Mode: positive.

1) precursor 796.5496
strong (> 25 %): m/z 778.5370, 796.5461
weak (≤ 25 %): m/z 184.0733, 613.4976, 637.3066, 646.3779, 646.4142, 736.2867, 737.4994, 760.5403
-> C44H79NO9P+; most likely C44H78NO9P as [M+H]+. No structure assigned. Likely class: Glycerophospholipids. Confidence 0.80. Retention 202 s.

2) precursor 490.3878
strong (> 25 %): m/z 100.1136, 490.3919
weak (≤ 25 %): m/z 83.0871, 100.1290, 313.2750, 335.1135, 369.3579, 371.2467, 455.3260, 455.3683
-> The ion is C30H52NO4+. A better scan would help confirm this. Retention 208 s.

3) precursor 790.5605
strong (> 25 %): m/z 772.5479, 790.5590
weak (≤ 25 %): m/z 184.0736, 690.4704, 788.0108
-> Peaks explained: 772.5479 C42H79NO9P+, 184.0736 C5H15NO4P+. Ion formula probably C42H81NO10P+. Likely class: Glycerophospholipids. Confidence 0.90. Retention 212 s.

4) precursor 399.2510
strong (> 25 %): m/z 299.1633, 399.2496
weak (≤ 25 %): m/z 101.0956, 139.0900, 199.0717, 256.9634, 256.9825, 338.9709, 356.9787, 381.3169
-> Fragment formulas: 299.1633 C12H28O6P+, 101.0956 C6H13O+. Tri(butoxyethyl)phosphate, CCCCOCCOP(=O)(OCCOCCCC)OCCOCCCC or a close isomer (C18H39O7P, [M+H]+). Retention 213 s.

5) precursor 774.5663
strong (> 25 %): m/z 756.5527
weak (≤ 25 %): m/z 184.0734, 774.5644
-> Fragments: 756.5527 C42H79NO8P+, 184.0734 C5H15NO4P+. Likely the lipid PC 34:2;O (C42H80NO9P, [M+H]+). Confidence 0.75. Retention 243 s.

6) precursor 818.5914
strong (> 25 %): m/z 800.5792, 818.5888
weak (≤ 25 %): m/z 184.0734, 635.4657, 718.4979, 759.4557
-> Ion formula probably C44H85NO10P+. Likely class: Glycerophospholipids. A better scan would help confirm this. Confidence 0.73. Retention 256 s.

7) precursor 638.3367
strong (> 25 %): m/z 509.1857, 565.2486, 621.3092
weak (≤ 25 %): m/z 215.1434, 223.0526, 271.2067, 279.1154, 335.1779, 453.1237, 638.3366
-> Mass differences fit NH3 to 621.3092. Fragment formulas: 621.3092 C33H51O7P2+, 565.2486 C29H43O7P2+, 509.1857 C25H35O7P2+, 453.1237 C21H27O7P2+, 335.1779 C19H28O3P+, 279.1154 C15H20O3P+. Ion formula probably C33H54NO7P2+. Confidence 0.59. Retention 281 s.
Chance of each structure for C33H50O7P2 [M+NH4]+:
- CC(C)(C)c1ccc(OP2OCC3(CO2)COP(=O)(Oc2ccc(C(C)(C)C)cc2C(C)(C)C)OC3)c(C(C)(C)C)c1 (0.39)
- something else (0.61)

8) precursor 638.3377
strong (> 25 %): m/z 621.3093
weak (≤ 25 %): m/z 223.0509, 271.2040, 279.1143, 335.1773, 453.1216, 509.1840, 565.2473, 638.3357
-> Assigned ions: 621.3093 C33H51O7P2+, 565.2473 C29H43O7P2+, 509.1840 C25H35O7P2+, 453.1216 C21H27O7P2+. Ion formula probably C33H54NO7P2+. Confidence 0.59. Retention 305 s.
Chance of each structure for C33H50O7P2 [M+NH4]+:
- CC(C)(C)c1ccc(OP2OCC3(CO2)COP(=O)(Oc2ccc(C(C)(C)C)cc2C(C)(C)C)OC3)c(C(C)(C)C)c1 (0.39)
- something else (0.61)

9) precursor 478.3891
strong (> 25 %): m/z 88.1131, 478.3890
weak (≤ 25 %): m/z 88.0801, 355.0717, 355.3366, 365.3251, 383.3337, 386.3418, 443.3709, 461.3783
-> Ion formula probably C29H52NO4+. A better scan would help confirm this. Confidence 0.86. Retention 307 s.

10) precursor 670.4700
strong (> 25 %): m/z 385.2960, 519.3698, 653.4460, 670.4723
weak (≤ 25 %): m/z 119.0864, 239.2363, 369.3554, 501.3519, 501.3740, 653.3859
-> Mass differences fit NH3 to 653.4460. Peaks explained: 653.4460 C40H61O7+, 519.3698 C31H51O6+, 385.2960 C22H41O5+. Ion formula probably C40H64NO7+. Confidence 0.62. Retention 309 s.

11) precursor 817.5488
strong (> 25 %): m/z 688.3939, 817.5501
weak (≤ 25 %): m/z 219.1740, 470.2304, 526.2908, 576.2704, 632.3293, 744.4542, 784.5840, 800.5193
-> Ion formula probably C48H73N4O7+. A better scan would help confirm this. Confidence 0.71. Retention 310 s.

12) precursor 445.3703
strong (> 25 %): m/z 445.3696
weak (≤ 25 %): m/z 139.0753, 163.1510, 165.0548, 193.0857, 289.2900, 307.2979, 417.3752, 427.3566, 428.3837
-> Mass differences fit CO to 417.3752. Ion formula probably C29H49O3+. A better scan would help confirm this. Retention 423 s.

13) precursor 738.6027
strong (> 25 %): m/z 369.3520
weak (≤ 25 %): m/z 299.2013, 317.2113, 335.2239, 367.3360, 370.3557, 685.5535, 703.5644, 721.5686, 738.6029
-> Main product ions: 703.5644 C47H75O4+, 685.5535 C47H73O3+, 369.3520 C27H45+, 367.3360 C27H43+, 317.2113 C20H29O3+. Tentatively CCCCCC(O)C=CC1C(O)CC(=O)C1CC=CCCCC(=O)OC1CCC2(C)C(=CCC3C2CCC2(C)C(C(C)CCCC(C)C)CCC32)C1 or a related isomer (C47H76O5, [M+NH4]+). Likely class: Steroids and steroid derivatives. Confidence 0.51. Retention 435 s.
Chance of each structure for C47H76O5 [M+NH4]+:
- CCCCCC(O)C=CC1C(O)CC(=O)C1CC=CCCCC(=O)OC1CCC2(C)C(=CCC3C2CCC2(C)C(C(C)CCCC(C)C)CCC32)C1 (0.30)
- something else (0.70)

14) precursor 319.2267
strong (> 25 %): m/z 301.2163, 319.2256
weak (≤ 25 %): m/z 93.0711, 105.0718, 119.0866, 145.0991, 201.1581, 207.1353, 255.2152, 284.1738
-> Mass differences fit H2O to 301.2163. Fragments: 301.2163 C20H29O2+, 93.0711 C7H9+. The ion is C20H31O3+. Retention 471 s.

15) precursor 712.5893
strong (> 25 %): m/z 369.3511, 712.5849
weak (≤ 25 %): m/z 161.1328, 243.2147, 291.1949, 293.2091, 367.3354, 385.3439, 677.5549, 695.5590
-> C45H78NO5+; most likely C45H74O5 as [M+NH4]+. No structure assigned. Likely class: Steroids and steroid derivatives. Confidence 0.81. Retention 472 s.
Chance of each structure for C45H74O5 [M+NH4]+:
- CCCCCC(O)C=CC1C(O)CC(O)C1CC=CCC(=O)OC1CCC2(C)C(=CCC3C2CCC2(C)C(C(C)CCCC(C)C)CCC32)C1 (0.26)
- something else (0.74)

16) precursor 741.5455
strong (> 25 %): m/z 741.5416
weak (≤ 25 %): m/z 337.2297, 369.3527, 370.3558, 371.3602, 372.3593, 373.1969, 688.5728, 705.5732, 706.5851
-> C47H74NaO5+; most likely C47H74O5 as [M+Na]+. No structure assigned. Another ion of the same compound would help confirm this. Confidence 0.73. Retention 473 s.

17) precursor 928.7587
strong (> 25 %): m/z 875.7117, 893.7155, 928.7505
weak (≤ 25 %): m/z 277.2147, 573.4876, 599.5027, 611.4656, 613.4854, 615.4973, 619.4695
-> No confident formula. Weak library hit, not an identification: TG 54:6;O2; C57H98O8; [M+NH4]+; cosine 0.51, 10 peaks. Retention 473 s.

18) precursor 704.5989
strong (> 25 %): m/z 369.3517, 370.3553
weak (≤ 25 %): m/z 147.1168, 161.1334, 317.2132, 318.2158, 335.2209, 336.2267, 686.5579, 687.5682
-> Fragments: 369.3517 C27H45+, 317.2132 C20H29O3+, 161.1334 C12H17+, 147.1168 C11H15+. Ion formula probably C47H78NO3+. Confidence 0.58. Retention 478 s.

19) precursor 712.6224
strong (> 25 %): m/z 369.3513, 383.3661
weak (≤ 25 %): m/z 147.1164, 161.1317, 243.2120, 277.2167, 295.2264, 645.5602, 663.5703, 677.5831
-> Fragments: 383.3661 C28H47+, 369.3513 C27H45+, 295.2264 C18H31O3+. Ion formula probably C46H82NO4+. Confidence 0.65. Retention 526 s.
Chance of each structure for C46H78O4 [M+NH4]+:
- CCCCCCCCC=CCCCCCCCC(=O)OC(=O)OC1CCC2(C)C(=CCC3C2CCC2(C)C(C(C)CCCC(C)C)CCC32)C1 (0.26)
- CCCCCC=CC=CC(CCCCCCCC(=O)OC1CCC2(C)C(=CCC3C2CCC2(C)C(C(C)CCC(C)C(C)C)CCC32)C1)OO (in silico) (0.04)
- something else (0.70)

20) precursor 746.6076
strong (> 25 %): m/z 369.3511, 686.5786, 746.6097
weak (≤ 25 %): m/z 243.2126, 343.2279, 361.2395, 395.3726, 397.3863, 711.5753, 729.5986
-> Mass differences fit H2O + NH3 to 711.5753. Peaks explained: 711.5753 C49H75O3+, 369.3511 C27H45+, 343.2279 C22H31O3+, 243.2126 C18H27+. Likely the lipid CE 22:6;O2 (C49H76O4, [M+NH4]+). Confidence 0.74. Retention 527 s.

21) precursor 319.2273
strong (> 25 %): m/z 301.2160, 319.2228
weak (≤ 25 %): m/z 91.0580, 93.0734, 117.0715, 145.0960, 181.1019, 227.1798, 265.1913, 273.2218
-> Mass differences fit CH2O2 to 273.2218. No confident formula. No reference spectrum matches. Retention 528 s.

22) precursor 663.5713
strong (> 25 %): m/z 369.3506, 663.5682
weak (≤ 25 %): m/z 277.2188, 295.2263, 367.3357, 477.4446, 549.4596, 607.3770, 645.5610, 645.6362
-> Mass differences fit H2O to 645.5610. Fragment formulas: 645.5610 C45H73O2+, 477.4446 C35H57+, 369.3506 C27H45+, 367.3357 C27H43+, 295.2263 C18H31O3+. C45H75O3+; most likely C45H74O3 as [M+H]+. No structure assigned. Likely class: Steroids and steroid derivatives. Confidence 0.90. Retention 529 s.

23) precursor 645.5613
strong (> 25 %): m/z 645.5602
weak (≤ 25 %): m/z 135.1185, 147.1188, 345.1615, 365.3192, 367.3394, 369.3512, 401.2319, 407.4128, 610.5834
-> Fragment formulas: 369.3512 C27H45+, 365.3192 C27H41+. Likely the lipid CE 18:4 (C45H72O2, [M+H]+). Confidence 0.80. Retention 530 s.

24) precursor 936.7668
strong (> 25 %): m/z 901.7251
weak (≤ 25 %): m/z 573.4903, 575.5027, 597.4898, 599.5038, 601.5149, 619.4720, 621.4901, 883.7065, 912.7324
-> Fragments: 901.7251 C59H97O6+, 621.4901 C41H65O4+, 599.5038 C39H67O4+, 575.5027 C37H67O4+. Ion formula probably C59H102NO7+. Retention 532 s.

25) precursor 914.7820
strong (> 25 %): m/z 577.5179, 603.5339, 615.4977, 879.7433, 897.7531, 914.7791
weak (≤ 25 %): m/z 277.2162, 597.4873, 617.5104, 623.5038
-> Main product ions: 897.7531 C57H101O7+, 879.7433 C57H99O6+. Ion formula probably C57H104NO7+. Retention 567 s.

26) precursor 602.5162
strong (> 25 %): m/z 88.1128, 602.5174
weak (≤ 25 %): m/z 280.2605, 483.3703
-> Ion formula probably C38H68NO4+. A better scan would help confirm this. Confidence 0.71. Retention 585 s.

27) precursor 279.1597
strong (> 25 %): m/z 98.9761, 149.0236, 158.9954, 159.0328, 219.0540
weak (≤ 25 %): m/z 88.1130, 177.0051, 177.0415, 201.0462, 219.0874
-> Likely calcium adduct ion: CaC10H27N2O4+. Confidence 0.73. Retention 594 s.

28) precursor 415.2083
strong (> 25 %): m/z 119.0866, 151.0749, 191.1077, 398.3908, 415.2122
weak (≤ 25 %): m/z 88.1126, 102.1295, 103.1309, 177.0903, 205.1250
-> Fragment formulas: 191.1077 C12H15O2+, 151.0749 C9H11O2+, 119.0866 C9H11+. Ion formula probably C22H32NaO6+. Confidence 0.52. Retention 674 s.

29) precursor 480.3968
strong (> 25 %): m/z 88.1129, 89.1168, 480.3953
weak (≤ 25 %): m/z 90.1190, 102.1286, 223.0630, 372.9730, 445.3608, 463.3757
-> By mass alone: 102.1286 C6H16N+, 88.1129 C5H14N+. Candidate ion formulas, none certain: C29H55NO2P+ (48% of fragment height). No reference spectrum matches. Retention 676 s.

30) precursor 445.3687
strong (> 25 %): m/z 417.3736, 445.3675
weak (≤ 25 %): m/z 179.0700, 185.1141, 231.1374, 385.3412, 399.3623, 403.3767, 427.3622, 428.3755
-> Mass differences fit CO to 417.3736. Main product ions: 417.3736 C28H49O2+, 399.3623 C28H47O+, 231.1374 C15H19O2+, 179.0700 C10H11O3+. Ion formula probably C29H49O3+. Retention 681 s.

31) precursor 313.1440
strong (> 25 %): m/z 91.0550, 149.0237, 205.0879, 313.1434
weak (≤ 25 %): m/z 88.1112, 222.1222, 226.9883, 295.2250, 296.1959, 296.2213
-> [M+H]+ of C19H20O4; probably Benzyl butyl phthalate, CCCCOC(=O)c1ccccc1C(=O)OCc1ccccc1 or a near isomer. A better scan would help confirm this. Confidence 0.83. Retention 686 s.
Chance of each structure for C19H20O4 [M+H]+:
- Benzyl butyl phthalate, CCCCOC(=O)c1ccccc1C(=O)OCc1ccccc1 (0.83)
- something else (0.17)

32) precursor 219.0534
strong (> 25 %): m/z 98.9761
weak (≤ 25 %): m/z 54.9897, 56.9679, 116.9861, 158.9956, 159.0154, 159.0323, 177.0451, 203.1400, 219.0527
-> Likely metal adduct ion. Confidence 0.60. Retention 696 s.

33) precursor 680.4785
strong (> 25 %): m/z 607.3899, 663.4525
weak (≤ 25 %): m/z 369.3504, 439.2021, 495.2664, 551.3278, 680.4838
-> Mass differences fit NH3 to 663.4525. Assigned ions: 663.4525 C42H64O4P+, 607.3899 C38H56O4P+. [M+NH4]+ of C42H63O4P; probably Tris(2,4-di-tert-butylphenyl)phosphate, CC(C)(C)c1ccc(OP(=O)(Oc2ccc(C(C)(C)C)cc2C(C)(C)C)Oc2ccc(C(C)(C)C)cc2C(C)(C)C)c(C(C)(C)C)c1 or a near isomer. Likely class: Organic phosphoric acids and derivatives. Confidence 0.78. Retention 711 s.
Chance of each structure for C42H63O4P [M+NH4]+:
- Tris(2,4-di-tert-butylphenyl)phosphate, CC(C)(C)c1ccc(OP(=O)(Oc2ccc(C(C)(C)C)cc2C(C)(C)C)Oc2ccc(C(C)(C)C)cc2C(C)(C)C)c(C(C)(C)C)c1 (0.36)
- tris(3,5-ditert-butylphenyl) phosphate, CC(C)(C)c1cc(OP(=O)(Oc2cc(C(C)(C)C)cc(C(C)(C)C)c2)Oc2cc(C(C)(C)C)cc(C(C)(C)C)c2)cc(C(C)(C)C)c1 (0.04)
- something else (0.60)

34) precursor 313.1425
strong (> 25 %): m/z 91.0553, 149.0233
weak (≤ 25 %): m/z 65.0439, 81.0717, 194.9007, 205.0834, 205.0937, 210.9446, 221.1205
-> [M+H]+ of C19H20O4; probably Benzyl butyl phthalate, CCCCOC(=O)c1ccccc1C(=O)OCc1ccccc1 or a near isomer. A better scan would help confirm this. Confidence 0.85. Retention 1080 s.
Chance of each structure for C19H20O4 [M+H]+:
- Benzyl butyl phthalate, CCCCOC(=O)c1ccccc1C(=O)OCc1ccccc1 (0.85)
- something else (0.15)

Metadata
Species: Rattus norvegicus
Feeding state: Fed
Time: 52 weeks of diet
Treatment: caloric restriction 40%
Genotype: high capacity runner
Method: reversed phase LC-QTOF
Material: plasma
Project: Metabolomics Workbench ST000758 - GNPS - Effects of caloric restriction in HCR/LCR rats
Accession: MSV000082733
